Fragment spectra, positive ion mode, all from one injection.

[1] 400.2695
strong (>30%): 117.0547 [C5H9O3+] 305.2117 [C19H29O3+ (loss of C2H9NO3)] 365.2345
medium (5-30%): 81.0701 [C6H9+] 85.0650 [C5H9O+] 93.0699 [C7H9+] 95.0857 [C7H11+] 97.0649 [C6H9O+] 107.0855 [C8H11+] 109.0650 [C7H9O+] 109.1014 [C8H13+] 119.0858 [C9H11+] 121.0649 [C8H9O+] 133.1011 135.0803 [C9H11O+] 145.1011 [C11H13+] 147.0808 [C10H11O+] 149.0963 [C10H13O+] 159.1166 [C12H15+] 163.1118 [C11H15O+] 175.1113 [C12H15O+] 177.0915 [C11H13O2+] 179.1072 [C11H15O2+] 233.1537 255.1210 267.1224 309.1705 319.1903 [C19H27O4+ (loss of C2H11NO2)]
Annotation?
Tentative composition C21H38NO6+. Retention time: 9.6 min.

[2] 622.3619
strong (>30%): 121.0648 [C8H9O+] 123.1168 [C9H15+] 139.0754 [C8H11O2+] 439.3206 [C29H43O3+] 457.3312 [C29H45O4+] 475.3419 [C29H47O5+] 507.3680
medium (5-30%): 81.0701 [C6H9+] 91.0542 [C7H7+] 93.0699 [C7H9+] 95.0492 [C6H7O+] 119.0856 [C9H11+] 121.1011 [C9H13+] 131.0856 [C10H11+] 133.1012 135.0805 [C9H11O+] 135.1168 [C10H15+] 151.1121 [C10H15O+] 159.0805 [C11H11O+] 171.1168 [C13H15+] 185.1323 [C14H17+] 249.1479 [C15H21O3+] 297.1853 [C20H25O2+] 349.2754 373.2736 391.2845 [C24H39O4+] 421.3103 [C29H41O2+] 489.3574
Identity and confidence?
Tentative composition C30H56NO10S+. Retention time: 9.6 min.

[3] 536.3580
strong (>30%): 104.1070 [C5H14NO+] 536.3585 [C30H50NO7+ (precursor)]
medium (5-30%): 132.1020 [C6H14NO2+] 178.1075 [C7H16NO4+]
weak (<5%): 86.0965 [C5H12N+] 187.0966 [C9H15O4+]
Annotation?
Tentative composition C30H50NO7+. This scan alone may not settle the call. Retention time: 9.5 min.

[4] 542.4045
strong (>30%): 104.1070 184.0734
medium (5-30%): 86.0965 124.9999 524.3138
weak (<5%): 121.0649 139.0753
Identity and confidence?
By mass alone: 104.1070 C5H14NO+, 86.0965 C5H12N+. Retention time: 9.6 min.

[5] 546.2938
strong (>30%): 285.2426 [C17H33O3+]
medium (5-30%): 81.0701 [C6H9+] 85.1013 [C6H13+] 95.0856 [C7H11+] 109.1012 [C8H13+] 123.1169 [C9H15+] 211.2057 [C14H27O+] 229.2163 [C14H29O2+] 303.2531 [C17H35O4+]
weak (<5%): 83.0856 97.1013 [C7H13+] 111.1169 [C8H15+] 137.1326 511.2561
What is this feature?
A weak lead: SQMG 14:0, C23H44O11S, [M+NH4]+. Retention time: 9.9 min.

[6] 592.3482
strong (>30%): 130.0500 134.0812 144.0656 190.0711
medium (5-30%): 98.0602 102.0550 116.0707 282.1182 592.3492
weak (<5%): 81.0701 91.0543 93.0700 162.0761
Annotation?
Formula candidates: C32H50NO9+ (score 0.85, explains 100%). If C32H50NO9+: fragments: 282.1182 C10H20NO8+, 190.0711 C7H12NO5+, 162.0761 C6H12NO4+. Retention time: 9.7 min.

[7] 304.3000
strong (>30%): 91.0543 [C7H7+] 304.3000 [C21H38N+ (precursor)]
medium (5-30%): 212.2373 [C14H30N+ (loss of C7H8)]
What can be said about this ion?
[M]+ of C21H38N: Benzododecinium, CCCCCCCCCCCC[N+](C)(C)Cc1ccccc1, or an isomer much like it. Retention time: 9.7 min.
Structure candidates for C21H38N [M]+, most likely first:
Benzododecinium, CCCCCCCCCCCC[N+](C)(C)Cc1ccccc1: 97%
not listed: 3%

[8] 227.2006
strong (>30%): 95.0856 [C7H11+] 109.1013 [C8H13+] 121.1013 [C9H13+] 139.0755 149.1326 [C11H17+ (loss of C3H10O2)] 151.1483 [C11H19+ (loss of C3H8O2)] 191.1794 [C14H23+ (loss of 2 H2O)] 209.1537
medium (5-30%): 81.0701 [C6H9+] 83.0857 [C6H11+] 85.0650 [C5H9O+] 93.0700 [C7H9+] 97.1013 [C7H13+] 99.0806 [C6H11O+] 107.0856 [C8H11+] 111.0806 [C7H11O+] 123.1168 [C9H15+] 125.0962 [C8H13O+] 127.0754 [C7H11O2+] 135.1169 147.0805 151.1121 153.0912 153.1273 [C10H17O+ (loss of C4H10O)] 177.1275 181.1585 [C12H21O+ (loss of C2H6O)] 191.1434 227.2009 [C14H27O2+ (precursor)]
What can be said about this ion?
Likely formula C14H26O2 ([M+H]+, ion C14H27O2+). Retention time: 9.6 min.

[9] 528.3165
strong (>30%): 91.0543 [C7H7+] 93.0700 [C7H9+] 95.0856 [C7H11+] 105.0700 [C8H9+] 119.0856 [C9H11+] 121.1012 [C9H13+] 131.0856 [C10H11+] 133.1012 145.1013 [C11H13+] 159.1169 [C12H15+] 173.1326 [C13H17+] 215.1796 [C16H23+] 229.1952 [C17H25+] 239.1796 [C18H23+] 257.1901 [C18H25O+]
medium (5-30%): 79.0545 [C6H7+] 81.0701 [C6H9+] 107.0856 [C8H11+] 109.1012 [C8H13+] 117.0699 [C9H9+] 135.1168 [C10H15+] 147.1169 [C11H15+] 161.1326 [C12H17+] 169.1012 [C13H13+] 175.1482 [C13H19+] 183.1169 [C14H15+] 197.1326 [C15H17+] 213.1639 [C16H21+]
Annotation?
Tentative composition C27H46NO9+. Retention time: 9.5 min.

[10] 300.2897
strong (>30%): 300.2904 [C18H38NO2+ (precursor)]
medium (5-30%): 104.0707 [C4H10NO2+] 130.1591 [C8H20N+] 282.2427
weak (<5%): 81.0701 [C6H9+] 85.1011 [C6H13+] 89.0599 93.0699 [C7H9+] 95.0857 [C7H11+] 105.0698 [C8H9+] 107.0855 [C8H11+] 109.1011 [C8H13+] 121.1010 [C9H13+] 123.1170 [C9H15+] 125.0962 [C8H13O+] 128.1434 [C8H18N+] 133.0858 135.0804 147.1174 [C11H15+] 149.1324 [C11H17+] 153.0911 236.1649 251.1645 254.2476 [C16H32NO+ (loss of C2H6O)] 265.1804 282.2148 283.1946 283.2841
What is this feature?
Tentative composition C18H38NO2+. Retention time: 9.7 min.

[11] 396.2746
strong (>30%): 81.0701 [C6H9+] 95.0856 [C7H11+] 97.0648 [C6H9O+] 105.0702 [C8H9+] 107.0857 [C8H11+] 109.0648 [C7H9O+] 109.1014 [C8H13+] 119.0856 [C9H11+] 125.0598 [C7H9O2+] 131.0853 [C10H11+] 133.1012 145.1013 [C11H13+] 149.0965 [C10H13O+] 159.1168 [C12H15+] 161.0958 [C11H13O+] 283.1692 [C19H23O2+] 301.1797 [C19H25O3+ (loss of C3H13NO2)] 319.1903 [C19H27O4+ (loss of C3H11NO)] 329.1745 329.2114 [C21H29O3+ (loss of CH9NO2)] 333.2062 [C20H29O4+ (loss of C2H9NO)] 347.1852 361.2010 379.2138
medium (5-30%): 93.0699 [C7H9+] 121.1011 [C9H13+] 173.0957 [C12H13O+] 301.2161 [C20H29O2+ (loss of C2H9NO3)]
Best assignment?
[M+NH4]+ of C22H34O5; probably CC(=O)OCC1=CC(=O)CC2C1(C)CCC(C)C2(C)CCC(C)CC(=O)O or a near isomer. Retention time: 9.8 min.
Structure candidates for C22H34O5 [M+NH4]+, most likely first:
CC(=O)OCC1=CC(=O)CC2C1(C)CCC(C)C2(C)CCC(C)CC(=O)O: 32%
COC(=O)C1=CCCC(C(=O)OC)C2CC(CCC(C)=CCC1)C(C)(C)O2: 4%
not listed: 64%

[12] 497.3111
strong (>30%): 109.1013 [C8H13+]
medium (5-30%): 81.0701 [C6H9+] 83.0494 [C5H7O+] 85.0649 [C5H9O+] 93.0700 [C7H9+] 95.0492 [C6H7O+] 95.0856 [C7H11+] 105.0699 [C8H9+] 107.0856 [C8H11+] 109.0649 [C7H9O+] 119.0856 [C9H11+] 121.1012 [C9H13+] 123.1169 [C9H15+] 127.0755 [C7H11O2+] 135.0805 [C9H11O+] 145.1012 [C11H13+] 151.1119 [C10H15O+] 155.0704 [C8H11O3+] 159.1170 [C12H15+] 177.1639 [C13H21+] 193.1588 [C13H21O+] 203.1067 [C13H15O2+] 205.1226 [C13H17O2+] 221.1170 [C13H17O3+] 229.1228 [C15H17O2+] 285.1854
weak (<5%): 133.1013 183.1168 [C14H15+]
Which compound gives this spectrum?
Likely formula C27H44O8 ([M+H]+, ion C27H45O8+). Retention time: 9.5 min.

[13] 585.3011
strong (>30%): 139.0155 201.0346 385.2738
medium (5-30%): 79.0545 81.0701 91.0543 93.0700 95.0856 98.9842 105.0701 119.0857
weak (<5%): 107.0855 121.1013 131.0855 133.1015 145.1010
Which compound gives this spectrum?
By mass alone: 119.0857 C9H11+, 105.0701 C8H9+, 95.0856 C7H11+, 93.0700 C7H9+, 91.0543 C7H7+, 81.0701 C6H9+, 79.0545 C6H7+. Retention time: 9.8 min.

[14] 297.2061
strong (>30%): 101.0597 [C5H9O2+] 129.0546 [C6H9O3+] 205.1224 233.1173 237.1850 [C15H25O2+ (loss of C2H4O2)]
medium (5-30%): 95.0856 [C7H11+] 105.0699 [C8H9+] 107.0855 [C8H11+] 109.1012 [C8H13+] 137.0961 [C9H13O+] 163.0753 [C10H11O2+] 233.1510 237.1483 [C14H21O3+ (loss of C3H8O)] 265.1434 265.1726 279.1964 [C17H27O3+ (loss of H2O)]
weak (<5%): 81.0701 [C6H9+] 93.0699 [C7H9+] 109.0648 [C7H9O+] 121.1012 [C9H13+] 133.1011 135.0804 145.1012 149.0961 159.1169 193.1594 219.1745 [C15H23O+ (loss of C2H6O3)] 241.0858
Identity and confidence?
Tentative composition C17H29O4+. Retention time: 9.7 min.

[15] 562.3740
strong (>30%): 104.1070 [C5H14NO+] 562.3741 [C32H52NO7+ (precursor)]
medium (5-30%): 132.1019 [C6H14NO2+]
weak (<5%): 86.0965
Annotation?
[M+H]+ of C32H51NO7; a weak lead is LDGCC 22:6, CCC=CCC=CCC=CCC=CCC=CCC=CCCC(=O)OCC(O)COC(OCC[N+](C)(C)C)C(=O)[O-] or something close to it. Class: Glycerolipids. Retention time: 9.8 min.
Structure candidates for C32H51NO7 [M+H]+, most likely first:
LDGCC 22:6, CCC=CCC=CCC=CCC=CCC=CCC=CCCC(=O)OCC(O)COC(OCC[N+](C)(C)C)C(=O)[O-]: 66%
CCC=CCC=CCC=CCC=CCC=CCC=CCCC(=O)OC(CO)COC(OCC[N+](C)(C)C)C(=O)[O-] (in silico): 3%
not listed: 31%

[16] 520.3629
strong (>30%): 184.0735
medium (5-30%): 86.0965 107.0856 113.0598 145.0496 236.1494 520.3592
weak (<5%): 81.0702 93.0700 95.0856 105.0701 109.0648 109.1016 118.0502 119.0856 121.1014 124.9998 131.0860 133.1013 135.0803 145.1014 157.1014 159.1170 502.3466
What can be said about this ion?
Formula candidates: C30H50NO6+ (score 0.88, explains 96%). If C30H50NO6+: fragment formulas: 236.1494 C10H22NO5+, 145.1014 C11H13+, 145.0496 C6H9O4+, 121.1014 C9H13+, 113.0598 C6H9O2+, 107.0856 C8H11+, 105.0701 C8H9+, 95.0856 C7H11+, 93.0700 C7H9+, 86.0965 C5H12N+, 81.0702 C6H9+. Retention time: 9.8 min.

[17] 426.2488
strong (>30%): 99.0441 [C5H7O2+] 131.0703 [C6H11O3+] 254.2480 [C16H32NO+]
medium (5-30%): 81.0701 [C6H9+] 89.0598 [C4H9O2+] 91.0542 [C7H7+] 93.0699 [C7H9+] 95.0493 [C6H7O+] 95.0856 [C7H11+] 105.0699 [C8H9+] 107.0857 [C8H11+] 109.0648 [C7H9O+] 109.1015 [C8H13+] 119.0856 [C9H11+] 133.0860 133.1012 137.0596 [C8H9O2+] 145.1013 [C11H13+] 157.1013 [C12H13+] 159.1171 [C12H15+] 165.0546 [C9H9O3+] 173.1321 [C13H17+] 183.0653 [C9H11O4+] 183.1169 [C14H15+] 201.1275 [C14H17O+] 229.1226 [C15H17O2+] 247.1328 [C15H19O3+] 377.1968 [C21H29O6+ (loss of CH7NO)]
Identity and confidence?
Tentative composition C22H36NO7+. Retention time: 9.5 min.

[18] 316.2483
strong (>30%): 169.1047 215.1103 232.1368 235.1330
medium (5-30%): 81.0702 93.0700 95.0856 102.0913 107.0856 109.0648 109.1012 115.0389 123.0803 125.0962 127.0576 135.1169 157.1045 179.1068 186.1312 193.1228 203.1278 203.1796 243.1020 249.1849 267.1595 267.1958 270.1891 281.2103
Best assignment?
Likely formula C17H30O4 ([M+NH4]+, ion C17H34NO4+). Some main peaks are unassigned, so the spectrum may be mixed. Retention time: 9.8 min.

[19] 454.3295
strong (>30%): 104.1070 [C5H14NO+]
medium (5-30%): 81.0701 [C6H9+] 86.0965 [C5H12N+] 93.0699 [C7H9+] 95.0490 [C6H7O+] 95.0856 [C7H11+] 99.0440 [C5H7O2+] 105.0700 [C8H9+] 107.0856 [C8H11+] 109.0646 [C7H9O+] 109.1013 [C8H13+] 117.0547 [C5H9O3+] 119.0856 [C9H11+] 121.1013 [C9H13+] 123.0806 [C8H11O+] 127.1119 [C8H15O+] 133.1011 145.1011 [C11H13+] 149.0957 [C10H13O+] 151.0755 [C9H11O2+] 159.1168 [C12H15+] 161.0960 [C11H13O+] 163.1117 [C11H15O+] 184.0732 [C5H15NO4P+] 185.0962 [C13H13O+] 277.1439 299.2590 [C18H35O3+] 454.3357
Identity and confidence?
Likely the lipid LPC O-14:0 (C22H48NO6P, [M+H]+). This scan alone may not settle the call. Retention time: 9.6 min.

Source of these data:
Source given for the study: Ocean Environmental Samples
MS platform: Q Exactive
Sample: method: Q Exactive LC-MS
Data set: 220420 PlumesBlooms EnvMetabOrbi
